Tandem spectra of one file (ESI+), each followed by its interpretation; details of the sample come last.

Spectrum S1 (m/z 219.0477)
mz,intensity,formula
53.0392,44,C4H5+
77.0390,6,C6H5+ phenyl
95.0495,100,C6H7O+
105.0450,25,
119.0852,5,C9H11+ loss of C3O2S
141.0004,98,C6H5O2S+ from *S(=O)(=O)c1ccccc1
203.1429,23,
219.0468,56,precursor
Annotation: Likely Diphenylsulfone, O=S(=O)(c1ccccc1)c1ccccc1 (C12H10O2S, [M+H]+). Class: Benzene and substituted derivatives. Retention 18 s.
Possible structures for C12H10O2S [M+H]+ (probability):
  Diphenylsulfone, O=S(=O)(c1ccccc1)c1ccccc1 0.88
  none of these 0.12

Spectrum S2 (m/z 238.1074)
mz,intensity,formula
152.1070,7,C9H14NO+ loss of C3H2O3
164.1063,8,C10H14NO+ loss of C2H2O3
166.0857,5,C9H12NO2+ loss of C3H4O2
171.0147,3,
176.1072,7,C11H14NO+ loss of CH2O3
180.8562,5,
192.1019,10,C11H14NO2+ loss of CH2O2
194.1177,5,C11H16NO2+ loss of CO2
218.9282,3,
220.0965,45,C12H14NO3+ loss of H2O
220.2288,10,
224.8064,3,
225.0527,3,
238.1071,100,precursor
Annotation: Likely formula C12H15NO4 ([M+H]+, ion C12H16NO4+). Retention 18 s.

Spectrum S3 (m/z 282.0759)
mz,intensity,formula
210.0549,12,C13H8NO2+ loss of C3H4O2
210.0906,7,C14H12NO+ loss of C2O3
238.0859,100,C15H12NO2+ loss of CO2
267.9989,8,
282.0762,55,precursor
Annotation: Likely formula C16H11NO4 ([M+H]+, ion C16H12NO4+). Retention 25 s.

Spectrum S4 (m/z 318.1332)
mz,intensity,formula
152.0410,5,
163.0847,7,
163.0990,48,C10H13NO+•
220.2536,10,
220.2790,16,
228.1009,12,
244.0599,12,C13H10NO4+ loss of C4H10O
244.0966,7,C14H14NO3+ loss of C3H6O2
262.1060,6,
272.0912,97,C15H14NO4+ loss of C2H6O
290.1017,100,C15H16NO5+ loss of C2H4
290.1370,9,
303.3197,6,
318.1333,94,precursor
Annotation: Likely formula C17H19NO5 ([M+H]+, ion C17H20NO5+). Retention 28 s.

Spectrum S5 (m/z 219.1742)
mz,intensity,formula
53.0392,6,C4H5+
57.0704,2,C4H9+
95.0494,10,C6H7O+
105.0449,4,
119.0853,6,C9H11+
121.1017,2,C9H13+ loss of C6H10O
135.1160,2,C10H15+ loss of C5H8O
141.0005,11,
149.0950,2,
161.0966,2,C11H13O+ loss of C4H10
161.1323,3,C12H17+ loss of C3H6O
163.1120,2,C11H15O+ loss of C4H8
203.1429,24,C14H19O+ loss of CH4
219.1741,100,precursor
Annotation: Likely formula C15H22O ([M+H]+, ion C15H23O+). Retention 28 s.

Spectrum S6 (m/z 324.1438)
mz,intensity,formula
164.1068,56,C10H14NO+
188.1058,10,
190.1216,6,
216.1016,23,C13H14NO2+
233.1041,7,
234.1125,100,C13H16NO3+ loss of C3H6O3
247.2248,4,
247.8213,4,
262.1436,53,C15H20NO3+ loss of CH2O3
280.1530,21,
303.3329,4,
324.1421,11,precursor
Annotation: Tentative composition C16H22NO6+. Retention 31 s.

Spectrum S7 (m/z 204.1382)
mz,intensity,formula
174.1804,2,
176.1068,13,C11H14NO+ loss of C2H4
189.1144,5,C12H15NO+•
204.1380,100,precursor
Annotation: Likely formula C13H17NO ([M+H]+, ion C13H18NO+). Retention 57 s.
Possible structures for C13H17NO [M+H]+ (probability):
  COc1cc2c3c(c1)CCCN3CCC2 0.26
  COc1ccc2c3c1CCCN3CCC2 0.04
  none of these 0.70

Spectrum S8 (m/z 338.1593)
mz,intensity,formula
96.9286,6,
188.1068,14,C12H14NO+
189.1154,9,
189.9183,6,
209.0721,6,
216.1012,31,C13H14NO2+
233.1031,8,
234.1119,17,C13H16NO3+
234.1431,6,
248.1277,10,C14H18NO3+ loss of C3H6O3
262.1436,100,C15H20NO3+ loss of C2H4O3
294.1696,20,C16H24NO4+ loss of CO2
331.6693,6,
338.1606,9,precursor
Annotation: Tentative composition C17H24NO6+. Retention 69 s.

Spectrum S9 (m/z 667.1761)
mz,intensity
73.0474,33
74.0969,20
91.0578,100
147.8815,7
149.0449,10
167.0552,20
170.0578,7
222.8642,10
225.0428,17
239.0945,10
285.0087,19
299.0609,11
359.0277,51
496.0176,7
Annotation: Reads as siloxane background ion. Retention 87 s.

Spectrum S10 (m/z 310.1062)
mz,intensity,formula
126.0644,4,
149.1214,4,
210.0543,5,C13H8NO2+
210.0914,4,C14H12NO+
238.0858,51,C15H12NO2+ loss of C3H4O2
280.9539,4,
282.0757,56,C16H12NO4+ loss of C2H4
303.3144,6,
310.1071,100,precursor
Annotation: Tentative composition C18H16NO4+. Retention 131 s.

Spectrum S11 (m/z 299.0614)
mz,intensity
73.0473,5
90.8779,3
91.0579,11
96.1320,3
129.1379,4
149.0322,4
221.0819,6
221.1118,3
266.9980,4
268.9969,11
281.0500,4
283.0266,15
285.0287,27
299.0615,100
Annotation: Reads as metal adduct ion. Retention 135 s.

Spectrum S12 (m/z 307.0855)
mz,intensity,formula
65.0390,6,C5H5+
93.0336,11,C6H5O+
120.0445,12,C7H6NO+
122.0713,6,C6H8N3+
123.0790,20,C6H9N3+•
124.0869,52,C6H10N3+
136.0392,17,C7H6NO2+
138.0552,4,C7H8NO2+
148.0508,19,C7H6N3O+
184.0058,32,C7H6NO3S+
204.0435,56,C6H10N3O3S+
220.0722,8,C10H10N3O3+ loss of C3H5NS
241.1081,27,C13H13N4O+ loss of H2O2S
307.0855,100,precursor
Annotation: Tentatively Cc1cc(C)nc(NS(=O)(=O)c2ccc(NC=O)cc2)n1 or a related isomer (C13H14N4O3S, [M+H]+). Class: Benzene and substituted derivatives. Retention 137 s.
Possible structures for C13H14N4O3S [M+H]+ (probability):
  Cc1cc(C)nc(NS(=O)(=O)c2ccc(NC=O)cc2)n1 0.43
  none of these 0.57

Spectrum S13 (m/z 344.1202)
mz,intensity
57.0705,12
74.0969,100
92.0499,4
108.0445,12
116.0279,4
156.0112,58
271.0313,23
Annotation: Fragments with one fitting formula: 108.0445 C6H6NO+, 74.0969 C4H12N+. Formula: undetermined. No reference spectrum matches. Retention 141 s.

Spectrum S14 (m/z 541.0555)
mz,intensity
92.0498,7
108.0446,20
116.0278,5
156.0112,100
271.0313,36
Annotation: Fragments with one fitting formula: 108.0446 C6H6NO+, 92.0498 C6H6N+. Formula: undetermined. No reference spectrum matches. Retention 141 s.

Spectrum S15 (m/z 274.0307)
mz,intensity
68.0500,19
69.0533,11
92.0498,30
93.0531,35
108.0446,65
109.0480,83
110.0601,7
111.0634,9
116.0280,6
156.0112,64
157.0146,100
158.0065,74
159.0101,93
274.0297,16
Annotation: Fragments with one fitting formula: 108.0446 C6H6NO+, 92.0498 C6H6N+, 68.0500 C4H6N+. Tentative formulas, best first: C9H12N3O3S2+ (score 0.17, explains 76%). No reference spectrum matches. Retention 142 s.

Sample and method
Instrument: Q Exactive HF
Run type: pooled QC
Title: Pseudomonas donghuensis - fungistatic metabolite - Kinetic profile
